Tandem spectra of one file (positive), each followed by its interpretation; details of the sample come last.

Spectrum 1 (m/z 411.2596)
strong (>30%): 213.1225 [C10H17N2O3+ (C10H18N2O2 lost)]
medium (5-30%): 116.0699 [C5H10NO2+] 171.1495 [C9H19N2O+] 214.1253 219.1090 [C7H15N4O4+ (C13H20O lost)]
weak (<5%): 84.0823 114.0863 119.0499 131.0474 182.1112 199.1450 200.1810 213.0682 215.1274 219.1421 280.1013 333.0472
Interpretation: Likely CC(C)C(N)C(=O)NC(C(=O)N1CCCC1C(=O)N1CCCC1C(=O)O)C(C)C or a close isomer (C20H34N4O5, [M+H]+). (p = 0.77). Eluted at 1.5 min.
Possible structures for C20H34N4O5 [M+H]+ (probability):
  0.77 CC(C)C(N)C(=O)NC(C(=O)N1CCCC1C(=O)N1CCCC1C(=O)O)C(C)C
  0.23 not listed

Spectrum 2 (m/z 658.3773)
strong (>30%): 215.1387 [C10H19N2O3+] 444.2444 [C19H34N5O7+] 658.3768 [C29H52N7O10+ (precursor)]
medium (5-30%): 84.0437 [C4H6NO+] 86.0955 [C5H12N+] 101.0694 185.0915 [C8H13N2O3+] 197.1277 [C10H17N2O2+] 217.1175 230.1131 314.1699 316.1901 [C19H26NO3+] 325.1830 331.1625 343.1928 426.2320 445.2522 640.3661 [C29H50N7O9+ (H2O lost)]
Interpretation: Ion formula probably C29H52N7O10+. A better scan would help confirm this. (p = 0.82). Eluted at 2.3 min.

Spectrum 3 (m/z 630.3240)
strong (>30%): 244.1292 630.3238 [C30H44N7O8+ (precursor)]
medium (5-30%): 120.0797 [C8H10N+] 129.1021 [C6H13N2O+] 130.0486 [C5H8NO3+] 147.0757 [C5H11N2O3+] 245.1327 369.1937 [C20H25N4O3+] 391.1994 411.2630 [C25H35N2O3+] 627.3705 628.3714
weak (<5%): 84.0812 [C5H10N+] 183.1498 [C10H19N2O+] 217.1203 227.1039 [C11H11N6+] 240.1328 [C11H18N3O3+] 387.2014
Interpretation: Likely formula C30H43N7O8 ([M+H]+, ion C30H44N7O8+). A better scan would help confirm this. (p = 0.87). Eluted at 2.3 min.
Possible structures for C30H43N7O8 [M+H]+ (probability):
  0.17 NCCCCC(NC(=O)C1CCC(=O)N1)C(=O)NC(Cc1ccccc1)C(=O)N1CCCC1C(=O)NC(CCC(N)=O)C(=O)O (in silico)
  0.83 not listed

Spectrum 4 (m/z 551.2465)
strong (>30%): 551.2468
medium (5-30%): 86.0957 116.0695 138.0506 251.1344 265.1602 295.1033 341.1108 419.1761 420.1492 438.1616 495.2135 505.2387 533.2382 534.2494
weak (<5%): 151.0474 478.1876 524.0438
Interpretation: Precursor loses CH2O2 to 505.2387. Low-mass fragments fit 116.0695 C5H10NO2+, 86.0957 C5H12N+. Often a marker: 86.0957 (leucine or isoleucine immonium); isomers are possible. Formula: undetermined. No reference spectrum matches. Eluted at 3.0 min.

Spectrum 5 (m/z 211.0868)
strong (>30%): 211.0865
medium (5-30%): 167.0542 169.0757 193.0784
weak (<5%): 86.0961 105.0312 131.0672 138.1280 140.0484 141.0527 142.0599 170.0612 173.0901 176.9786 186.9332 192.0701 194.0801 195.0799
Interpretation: Likely formula C13H10N2O ([M+H]+, ion C13H11N2O+). Eluted at 3.3 min.

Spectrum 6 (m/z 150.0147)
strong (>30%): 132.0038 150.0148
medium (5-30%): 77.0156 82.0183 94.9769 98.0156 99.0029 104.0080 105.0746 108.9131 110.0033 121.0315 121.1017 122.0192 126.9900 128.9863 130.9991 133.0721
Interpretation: Precursor loses H2O to 132.0038, CO to 122.0192, CH2O2 to 104.0080. Formula: undetermined. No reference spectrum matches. Eluted at 3.6 min.

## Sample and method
Organism listed for the study: Homo sapiens
Mass spectrometer: maXis
Preparation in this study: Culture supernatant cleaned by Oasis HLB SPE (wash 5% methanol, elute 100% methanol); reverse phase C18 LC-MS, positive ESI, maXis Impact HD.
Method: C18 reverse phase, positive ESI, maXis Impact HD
Medium: tryptic soy broth
Strain: Lactobacillus gasseri EX336960VC02
Extract: SPE, 100% methanol elution
Setting: anaerobic
Material: culture supernatant
Data set: HMP cultures full set
Tags: bacteria, cultures, gut
